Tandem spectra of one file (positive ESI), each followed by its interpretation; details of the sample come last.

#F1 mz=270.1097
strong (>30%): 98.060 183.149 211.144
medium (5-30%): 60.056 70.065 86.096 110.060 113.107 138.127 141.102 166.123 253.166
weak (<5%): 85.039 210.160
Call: Composition C11H17N4O2S+; not identified further. The selected precursor is its M+1 isotope peak. The spectrum may be mixed. Retention time: 3.5 min. Energy setting: 50.

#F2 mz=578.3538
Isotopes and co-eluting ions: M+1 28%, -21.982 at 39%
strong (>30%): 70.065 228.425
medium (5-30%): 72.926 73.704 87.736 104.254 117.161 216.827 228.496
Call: Tentative composition C27H49N5NaO7+. This ion alone may not settle the call. Some main peaks are unassigned, so the spectrum may be mixed. Retention time: 3.5 min. Energy setting: 50.

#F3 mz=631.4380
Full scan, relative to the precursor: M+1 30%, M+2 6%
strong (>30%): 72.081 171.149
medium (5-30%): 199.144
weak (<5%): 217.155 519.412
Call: Tentative composition C30H59N6O8+. Class: Polypeptides. Retention time: 3.5 min. Energy setting: 50.
Candidates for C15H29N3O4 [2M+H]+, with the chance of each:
- CC(C)C(N)C(=O)NC(C(=O)NC(C(=O)O)C(C)C)C(C)C, p=30%
- other, p=70%
Peak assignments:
- m/z 72.081 C4H10N+
- m/z 171.149 C9H19N2O+
- m/z 199.144 C10H19N2O2+

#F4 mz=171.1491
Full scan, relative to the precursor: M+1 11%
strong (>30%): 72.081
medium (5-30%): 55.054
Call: Ion C9H19N2O+, likely [M+H]+ of C9H18N2O; structure open. Class: Carboxylic acids and derivatives. Retention time: 3.5 min. Energy setting: 50.
Candidates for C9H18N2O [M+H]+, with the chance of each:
- CC(C)C(N)C(=O)N1CCCC1, p=37%
- other, p=63%
Peak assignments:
- m/z 55.054 C4H7+
- m/z 72.081 C4H10N+ (loss of C5H9NO)

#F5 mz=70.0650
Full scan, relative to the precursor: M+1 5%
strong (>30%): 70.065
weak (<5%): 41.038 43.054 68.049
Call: Composition C4H8N+; not identified further. Possibly formed in the source. Retention time: 3.5 min. Energy setting: 50.
Peak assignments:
- m/z 41.038 C3H5+ (loss of CH3N)
- m/z 43.054 C3H7+ (loss of HCN)
- m/z 70.065 C4H8N+ precursor

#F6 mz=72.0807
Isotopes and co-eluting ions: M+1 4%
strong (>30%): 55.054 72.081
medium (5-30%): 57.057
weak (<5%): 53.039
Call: Composition C4H10N+; not identified further. Possibly formed in the source. Retention time: 3.6 min. Energy setting: 50.
Peak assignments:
- m/z 55.054 C4H7+ (loss of NH3)
- m/z 72.081 C4H10N+ precursor

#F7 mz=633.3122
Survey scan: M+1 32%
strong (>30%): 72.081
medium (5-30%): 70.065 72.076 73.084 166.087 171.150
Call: Small ions: 72.081 C4H10N+, 70.065 C4H8N+. Possible markers: 70.065 (proline immonium). Formula: undetermined. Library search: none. Retention time: 3.6 min. Energy setting: 50.

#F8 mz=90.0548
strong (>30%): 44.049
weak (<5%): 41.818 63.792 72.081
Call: Composition C3H8NO2+; not identified further. Class: Carboxylic acids and derivatives. Possibly formed in the source. Retention time: 3.6 min. Energy setting: 50.
Peak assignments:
- m/z 44.049 C2H6N+ (loss of CH2O2)

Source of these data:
Organism or sample type: Escherichia coli
Mass spectrometer: Thermo Orbitrap Exploris 240
Time: 4 h
Material: culture supernatant
Dose: 4x MIC
Strain: clinical isolate
Project: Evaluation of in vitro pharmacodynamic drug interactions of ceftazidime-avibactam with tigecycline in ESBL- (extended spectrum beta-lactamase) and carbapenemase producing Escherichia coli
